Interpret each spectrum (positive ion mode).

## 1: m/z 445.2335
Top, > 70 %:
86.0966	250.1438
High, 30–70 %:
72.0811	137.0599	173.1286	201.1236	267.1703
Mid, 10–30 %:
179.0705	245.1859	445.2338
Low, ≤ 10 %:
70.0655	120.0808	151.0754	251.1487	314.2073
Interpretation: Tentatively JBIR-94, COc1cc(CCC(=O)NCCCCNC(=O)CCc2ccc(O)c(OC)c2)ccc1O (C24H32N2O6, [M+H]+). It comes off at 3.3 min.
Annotated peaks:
445.2338 precursor
267.1703 C14H23N2O3+
250.1438 C14H20NO3+
245.1859 C12H25N2O3+
201.1236 C9H17N2O3+
179.0705 C10H11O3+
173.1286 C8H17N2O2+
151.0754 C9H11O2+
137.0599 C8H9O2+
120.0808 C8H10N+
86.0966 C5H12N+
72.0811 C4H10N+
70.0655 C4H8N+
Ranked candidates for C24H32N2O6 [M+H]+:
JBIR-94, COc1cc(CCC(=O)NCCCCNC(=O)CCc2ccc(O)c(OC)c2)ccc1O, p=0.61
COc1ccc(CCC(=O)NCCCCNC(=O)CCc2ccc(OC)c(O)c2)cc1O (in silico), p=0.03
none of these, p=0.36

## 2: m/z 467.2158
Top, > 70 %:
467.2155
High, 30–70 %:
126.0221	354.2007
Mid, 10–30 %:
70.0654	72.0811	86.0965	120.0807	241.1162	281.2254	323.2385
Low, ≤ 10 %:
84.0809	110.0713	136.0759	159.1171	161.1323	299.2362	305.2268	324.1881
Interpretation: Tentatively JBIR-94, COc1cc(CCC(=O)NCCCCNC(=O)CCc2ccc(O)c(OC)c2)ccc1O (C24H32N2O6, [M+Na]+). This ion alone may not settle the call. It comes off at 3.3 min.
Annotated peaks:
467.2155 precursor
323.2385 C23H31O+
305.2268 C23H29+
241.1162 C9H18N2NaO4+
161.1323 C12H17+
159.1171 C12H15+
136.0759 C8H10NO+
120.0807 C8H10N+
86.0965 C5H12N+
84.0809 C5H10N+
72.0811 C4H10N+
70.0654 C4H8N+

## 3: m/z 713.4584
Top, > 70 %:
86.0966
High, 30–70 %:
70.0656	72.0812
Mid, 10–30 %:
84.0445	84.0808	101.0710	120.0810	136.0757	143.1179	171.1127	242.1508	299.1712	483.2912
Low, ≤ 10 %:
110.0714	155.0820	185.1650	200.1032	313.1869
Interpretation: Ion formula probably C33H61N8O9+. It comes off at 3.3 min.
Annotated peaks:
242.1508 C11H20N3O3+
200.1032 C8H14N3O3+
185.1650 C10H21N2O+
171.1127 C8H15N2O2+
155.0820 C7H11N2O2+
143.1179 C7H15N2O+
136.0757 C8H10NO+
120.0810 C8H10N+
110.0714 C5H8N3+
101.0710 C4H9N2O+
86.0966 C5H12N+
84.0808 C5H10N+
84.0445 C4H6NO+
72.0812 C4H10N+
70.0656 C4H8N+

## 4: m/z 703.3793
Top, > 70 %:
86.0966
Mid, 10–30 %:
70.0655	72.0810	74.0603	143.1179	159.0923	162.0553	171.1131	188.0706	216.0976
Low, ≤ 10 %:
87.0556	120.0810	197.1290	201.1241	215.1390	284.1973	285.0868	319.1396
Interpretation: Small ions: 171.1131 C8H15N2O2+, 159.0923 C10H11N2+, 120.0810 C8H10N+, 87.0556 C3H7N2O+, 86.0966 C5H12N+, 74.0603 C3H8NO+, 72.0810 C4H10N+, 70.0655 C4H8N+. Often a marker: 86.0966 (leucine or isoleucine immonium), 70.0655 (proline immonium); isomers are possible. Ranked ion formulas (unconfirmed): C37H55N2O11+, score 0.11. It comes off at 3.3 min.

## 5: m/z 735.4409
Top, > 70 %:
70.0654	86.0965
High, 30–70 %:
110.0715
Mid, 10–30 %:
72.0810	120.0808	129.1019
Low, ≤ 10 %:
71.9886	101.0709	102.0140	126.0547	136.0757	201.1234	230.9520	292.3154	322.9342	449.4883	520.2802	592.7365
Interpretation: Small ions: 120.0808 C8H10N+, 101.0709 C4H9N2O+, 86.0965 C5H12N+, 72.0810 C4H10N+, 70.0654 C4H8N+. Often a marker: 120.0808 (phenylalanine immonium), 86.0965 (leucine or isoleucine immonium), 70.0654 (proline immonium); isomers are possible. It comes off at 3.3 min.

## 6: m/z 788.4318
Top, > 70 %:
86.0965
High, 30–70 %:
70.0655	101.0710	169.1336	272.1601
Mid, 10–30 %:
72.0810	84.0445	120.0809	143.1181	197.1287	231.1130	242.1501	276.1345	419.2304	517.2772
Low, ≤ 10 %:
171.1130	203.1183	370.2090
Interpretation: Likely formula C37H57N9O10 ([M+H]+, ion C37H58N9O10+). Class: Polypeptides. It comes off at 3.3 min.
Annotated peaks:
276.1345 C14H18N3O3+
272.1601 C12H22N3O4+
242.1501 C11H20N3O3+
231.1130 C13H15N2O2+
203.1183 C12H15N2O+
197.1287 C10H17N2O2+
171.1130 C8H15N2O2+
169.1336 C9H17N2O+
143.1181 C7H15N2O+
120.0809 C8H10N+
101.0710 C4H9N2O+
86.0965 C5H12N+
84.0445 C4H6NO+
72.0810 C4H10N+
70.0655 C4H8N+

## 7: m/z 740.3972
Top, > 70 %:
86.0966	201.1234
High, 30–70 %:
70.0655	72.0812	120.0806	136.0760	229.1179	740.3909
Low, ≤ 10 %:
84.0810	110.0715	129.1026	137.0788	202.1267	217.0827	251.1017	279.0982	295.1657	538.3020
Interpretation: Ion formula probably C35H55N7NaO9+. This ion alone may not settle the call. It comes off at 3.3 min.
Annotated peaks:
740.3909 precursor
201.1234 C9H17N2O3+
136.0760 C8H10NO+
129.1026 C6H13N2O+
120.0806 C8H10N+
110.0715 C5H8N3+
86.0966 C5H12N+
84.0810 C5H10N+
72.0812 C4H10N+
70.0655 C4H8N+

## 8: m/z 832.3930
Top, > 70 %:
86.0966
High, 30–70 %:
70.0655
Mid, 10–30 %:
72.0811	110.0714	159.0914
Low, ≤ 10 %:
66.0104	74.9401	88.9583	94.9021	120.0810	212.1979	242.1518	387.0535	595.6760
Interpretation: Small ions: 159.0914 C10H11N2+, 120.0810 C8H10N+, 110.0714 C5H8N3+, 86.0966 C5H12N+, 72.0811 C4H10N+, 70.0655 C4H8N+. Often a marker: 86.0966 (leucine or isoleucine immonium), 70.0655 (proline immonium); isomers are possible. It comes off at 3.3 min.

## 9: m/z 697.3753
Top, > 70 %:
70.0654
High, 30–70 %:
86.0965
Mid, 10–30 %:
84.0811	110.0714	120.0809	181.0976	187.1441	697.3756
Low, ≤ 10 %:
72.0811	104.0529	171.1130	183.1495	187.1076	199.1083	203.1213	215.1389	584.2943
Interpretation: Likely formula C30H54N6O11 ([M+Na]+, ion C30H54N6NaO11+). This ion alone may not settle the call. It comes off at 3.3 min.
Annotated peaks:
697.3756 precursor
215.1389 C10H19N2O3+
199.1083 C9H15N2O3+
187.1441 C9H19N2O2+
187.1076 C8H15N2O3+
183.1495 C10H19N2O+
181.0976 C9H13N2O2+
171.1130 C8H15N2O2+
120.0809 C8H10N+
110.0714 C5H8N3+
86.0965 C5H12N+
84.0811 C5H10N+
72.0811 C4H10N+
70.0654 C4H8N+

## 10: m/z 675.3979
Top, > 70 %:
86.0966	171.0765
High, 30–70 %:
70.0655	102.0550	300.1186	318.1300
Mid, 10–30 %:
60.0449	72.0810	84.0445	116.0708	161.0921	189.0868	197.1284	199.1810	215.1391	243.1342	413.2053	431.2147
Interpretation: Small ions: 171.0765 C7H11N2O3+, 161.0921 C6H13N2O3+, 116.0708 C5H10NO2+, 102.0550 C4H8NO2+, 86.0966 C5H12N+, 84.0445 C4H6NO+, 72.0810 C4H10N+, 70.0655 C4H8N+, 60.0449 C2H6NO+. Often a marker: 86.0966 (leucine or isoleucine immonium), 70.0655 (proline immonium); isomers are possible. It comes off at 3.3 min.

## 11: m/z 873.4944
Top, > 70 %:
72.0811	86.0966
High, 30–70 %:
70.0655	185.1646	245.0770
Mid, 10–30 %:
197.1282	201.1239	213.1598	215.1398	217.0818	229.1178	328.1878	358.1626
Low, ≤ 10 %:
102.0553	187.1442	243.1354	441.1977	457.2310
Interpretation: Ion formula probably C39H69N8O14+. It comes off at 3.3 min.
Annotated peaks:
245.0770 C9H13N2O6+
229.1178 C10H17N2O4+
217.0818 C8H13N2O5+
215.1398 C10H19N2O3+
213.1598 C11H21N2O2+
201.1239 C9H17N2O3+
197.1282 C10H17N2O2+
187.1442 C9H19N2O2+
185.1646 C10H21N2O+
102.0553 C4H8NO2+
86.0966 C5H12N+
72.0811 C4H10N+
70.0655 C4H8N+

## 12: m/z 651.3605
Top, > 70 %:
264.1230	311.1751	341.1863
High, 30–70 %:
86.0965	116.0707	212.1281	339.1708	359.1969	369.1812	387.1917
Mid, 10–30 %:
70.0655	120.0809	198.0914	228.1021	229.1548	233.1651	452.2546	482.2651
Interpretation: Ion formula probably C32H51N4O10+. It comes off at 3.4 min.
Annotated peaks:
387.1917 C21H27N2O5+
369.1812 C21H25N2O4+
359.1969 C20H27N2O4+
341.1863 C20H25N2O3+
339.1708 C20H23N2O3+
311.1751 C19H23N2O2+
264.1230 C14H18NO4+
233.1651 C14H21N2O+
229.1548 C11H21N2O3+
228.1021 C14H14NO2+
212.1281 C11H18NO3+
198.0914 C13H12NO+
120.0809 C8H10N+
116.0707 C5H10NO2+
86.0965 C5H12N+
70.0655 C4H8N+

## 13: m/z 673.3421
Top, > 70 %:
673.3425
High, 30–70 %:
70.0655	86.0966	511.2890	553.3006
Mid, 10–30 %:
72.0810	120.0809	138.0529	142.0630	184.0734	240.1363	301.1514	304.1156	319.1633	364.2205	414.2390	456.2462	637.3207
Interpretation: Ion formula probably C32H50N4NaO10+. It comes off at 3.4 min.
Annotated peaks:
673.3425 precursor
511.2890 C26H40N4NaO5+
456.2462 C23H35N3NaO5+
364.2205 C17H31N3NaO4+
240.1363 C14H19NNaO+
184.0734 C10H11NNaO+
142.0630 C8H9NNa+
138.0529 C5H9NNaO2+
120.0809 C8H10N+
86.0966 C5H12N+
72.0810 C4H10N+
70.0655 C4H8N+

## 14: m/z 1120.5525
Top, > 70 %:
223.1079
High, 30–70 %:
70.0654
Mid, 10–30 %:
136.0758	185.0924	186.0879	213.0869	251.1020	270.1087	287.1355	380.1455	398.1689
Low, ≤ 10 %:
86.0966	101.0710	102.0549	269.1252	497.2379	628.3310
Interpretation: Small ions: 86.0966 C5H12N+, 70.0654 C4H8N+. Often a marker: 70.0654 (proline immonium); isomers are possible. It comes off at 3.4 min.

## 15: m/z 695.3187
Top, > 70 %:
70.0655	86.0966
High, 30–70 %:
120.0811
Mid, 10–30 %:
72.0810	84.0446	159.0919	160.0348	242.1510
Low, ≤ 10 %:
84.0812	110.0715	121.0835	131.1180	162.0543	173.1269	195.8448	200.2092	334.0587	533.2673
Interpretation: Small ions: 159.0919 C10H11N2+, 120.0811 C8H10N+, 86.0966 C5H12N+, 84.0812 C5H10N+, 84.0446 C4H6NO+, 72.0810 C4H10N+, 70.0655 C4H8N+. Often a marker: 159.0919 (tryptophan immonium), 120.0811 (phenylalanine immonium), 86.0966 (leucine or isoleucine immonium); isomers are possible. It comes off at 3.4 min.

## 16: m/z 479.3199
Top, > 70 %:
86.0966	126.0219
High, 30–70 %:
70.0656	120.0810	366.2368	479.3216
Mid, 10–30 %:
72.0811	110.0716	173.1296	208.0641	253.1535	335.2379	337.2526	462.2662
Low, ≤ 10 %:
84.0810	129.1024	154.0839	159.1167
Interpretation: Ion formula probably C23H44N4NaO5+. It comes off at 3.4 min.
Annotated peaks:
479.3216 precursor
366.2368 C17H33N3NaO4+
337.2526 C22H31N3+•
253.1535 C11H22N2NaO3+
159.1167 C12H15+
154.0839 C6H13NNaO2+
129.1024 C6H13N2O+
120.0810 C8H10N+
110.0716 C5H8N3+
86.0966 C5H12N+
84.0810 C5H10N+
72.0811 C4H10N+
70.0656 C4H8N+

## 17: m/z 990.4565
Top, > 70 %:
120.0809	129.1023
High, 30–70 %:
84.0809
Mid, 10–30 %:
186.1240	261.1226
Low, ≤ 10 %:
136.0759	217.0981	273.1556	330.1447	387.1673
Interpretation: Small ions: 136.0759 C8H10NO+, 120.0809 C8H10N+, 84.0809 C5H10N+. Often a marker: 120.0809 (phenylalanine immonium), 84.0809 (lysine or pipecolate immonium); isomers are possible. It comes off at 3.4 min.

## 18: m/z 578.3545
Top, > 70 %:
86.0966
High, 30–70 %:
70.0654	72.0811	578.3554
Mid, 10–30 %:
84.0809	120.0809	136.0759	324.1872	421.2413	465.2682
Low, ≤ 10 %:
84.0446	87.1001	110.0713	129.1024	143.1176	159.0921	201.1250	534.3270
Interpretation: Likely formula C27H49N5O7 ([M+Na]+, ion C27H49N5NaO7+). This ion alone may not settle the call. It comes off at 3.4 min.
Annotated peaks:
578.3554 precursor
465.2682 C21H38N4NaO6+
421.2413 C19H34N4NaO5+
324.1872 C11H26N5O6+
201.1250 C12H18NaO+
159.0921 C10H11N2+
143.1176 C7H15N2O+
136.0759 C8H10NO+
129.1024 C6H13N2O+
120.0809 C8H10N+
110.0713 C5H8N3+
86.0966 C5H12N+
84.0809 C5H10N+
84.0446 C4H6NO+
72.0811 C4H10N+
70.0654 C4H8N+

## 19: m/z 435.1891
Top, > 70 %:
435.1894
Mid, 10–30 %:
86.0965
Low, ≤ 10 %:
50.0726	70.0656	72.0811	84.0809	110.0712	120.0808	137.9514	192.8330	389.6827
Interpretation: Likely formula C23H28N2O5 ([M+Na]+, ion C23H28N2NaO5+). This ion alone may not settle the call. It comes off at 3.4 min.
Annotated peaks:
435.1894 precursor
120.0808 C8H10N+
86.0965 C5H12N+
84.0809 C5H10N+
72.0811 C4H10N+
70.0656 C4H8N+

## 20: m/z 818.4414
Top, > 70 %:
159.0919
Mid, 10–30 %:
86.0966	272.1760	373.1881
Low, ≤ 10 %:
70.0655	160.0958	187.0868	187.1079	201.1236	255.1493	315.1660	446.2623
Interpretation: Ion formula probably C38H60N9O11+. It comes off at 3.4 min.
Annotated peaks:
272.1760 C16H22N3O+
255.1493 C16H19N2O+
201.1236 C9H17N2O3+
187.1079 C8H15N2O3+
187.0868 C11H11N2O+
159.0919 C10H11N2+
86.0966 C5H12N+
70.0655 C4H8N+

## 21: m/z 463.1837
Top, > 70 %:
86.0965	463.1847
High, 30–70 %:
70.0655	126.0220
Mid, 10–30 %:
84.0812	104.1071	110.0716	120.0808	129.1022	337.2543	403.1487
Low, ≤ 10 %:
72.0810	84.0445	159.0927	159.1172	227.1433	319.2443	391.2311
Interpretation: Tentatively Diferuloyl putrescine, COc1cc(C=CC(=O)NCCCCNC(=O)C=Cc2ccc(O)c(OC)c2)ccc1O (C24H28N2O6, [M+Na]+). It comes off at 3.4 min.
Annotated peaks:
463.1847 precursor
227.1433 C16H19O+
159.1172 C12H15+
159.0927 C10H11N2+
129.1022 C6H13N2O+
120.0808 C8H10N+
104.1071 C5H14NO+
86.0965 C5H12N+
84.0812 C5H10N+
84.0445 C4H6NO+
72.0810 C4H10N+
70.0655 C4H8N+
Ranked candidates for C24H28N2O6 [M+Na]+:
Diferuloyl putrescine, COc1cc(C=CC(=O)NCCCCNC(=O)C=Cc2ccc(O)c(OC)c2)ccc1O, p=0.63
COc1ccc(C=CC(=O)NCCCCNC(=O)C=Cc2ccc(OC)c(O)c2)cc1O, p=0.05
none of these, p=0.32

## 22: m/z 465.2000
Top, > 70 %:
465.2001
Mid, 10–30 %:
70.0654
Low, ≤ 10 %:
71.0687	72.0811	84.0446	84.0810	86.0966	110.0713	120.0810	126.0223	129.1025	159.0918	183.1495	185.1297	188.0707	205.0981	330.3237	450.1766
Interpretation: Likely formula C24H30N2O6 ([M+Na]+, ion C24H30N2NaO6+). This ion alone may not settle the call. It comes off at 3.5 min.
Annotated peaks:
465.2001 precursor
188.0707 C11H10NO2+
183.1495 C10H19N2O+
159.0918 C10H11N2+
129.1025 C6H13N2O+
120.0810 C8H10N+
86.0966 C5H12N+
84.0810 C5H10N+
84.0446 C4H6NO+
72.0811 C4H10N+
70.0654 C4H8N+

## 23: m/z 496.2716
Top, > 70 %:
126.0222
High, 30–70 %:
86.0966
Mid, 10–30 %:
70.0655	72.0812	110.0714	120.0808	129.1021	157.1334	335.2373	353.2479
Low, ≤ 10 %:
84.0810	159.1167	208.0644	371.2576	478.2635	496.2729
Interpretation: Likely formula C26H41NO6S ([M+H]+, ion C26H42NO6S+). Class: Steroids and steroid derivatives. It comes off at 3.5 min.
Annotated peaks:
496.2729 precursor
478.2635 C26H40NO5S+ (H2O lost)
371.2576 C24H35O3+
353.2479 C24H33O2+
335.2373 C24H31O+
208.0644 C7H14NO4S+
159.1167 C12H15+
126.0222 C2H8NO3S+
120.0808 C8H10N+
86.0966 C5H12N+
84.0810 C5H10N+
72.0812 C4H10N+
70.0655 C4H8N+

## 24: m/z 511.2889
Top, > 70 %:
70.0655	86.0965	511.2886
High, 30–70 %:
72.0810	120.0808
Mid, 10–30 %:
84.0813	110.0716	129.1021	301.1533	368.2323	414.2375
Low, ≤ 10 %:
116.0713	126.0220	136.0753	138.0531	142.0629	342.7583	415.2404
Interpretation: Ion formula probably C26H40N4NaO5+. It comes off at 3.5 min.
Annotated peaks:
511.2886 precursor
301.1533 C15H22N2NaO3+
142.0629 C8H9NNa+
138.0531 C5H9NNaO2+
136.0753 C8H10NO+
129.1021 C6H13N2O+
120.0808 C8H10N+
116.0713 C5H10NO2+
110.0716 C5H8N3+
86.0965 C5H12N+
84.0813 C5H10N+
72.0810 C4H10N+
70.0655 C4H8N+

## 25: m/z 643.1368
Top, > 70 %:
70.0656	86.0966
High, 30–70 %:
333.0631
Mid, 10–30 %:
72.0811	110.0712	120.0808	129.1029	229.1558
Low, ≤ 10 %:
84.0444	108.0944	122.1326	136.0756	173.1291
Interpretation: [2M+Na]+ of C12H14N4O4S, probably Sulfadimethoxine, COc1cc(NS(=O)(=O)c2ccc(N)cc2)nc(OC)n1. Class: Benzene and substituted derivatives. This ion alone may not settle the call. It comes off at 3.5 min.
Annotated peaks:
173.1291 C8H17N2O2+
136.0756 C8H10NO+
129.1029 C6H13N2O+
120.0808 C8H10N+
110.0712 C5H8N3+
86.0966 C5H12N+
84.0444 C4H6NO+
72.0811 C4H10N+
70.0656 C4H8N+

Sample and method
Source: Mus musculus
MS platform: Q Exactive
Preparation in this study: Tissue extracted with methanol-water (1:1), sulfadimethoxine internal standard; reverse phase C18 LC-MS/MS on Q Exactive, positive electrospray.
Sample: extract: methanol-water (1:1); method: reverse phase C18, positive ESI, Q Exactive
Project: ABX 3D Mouse Plates 1-16
Tags: 3DMouse
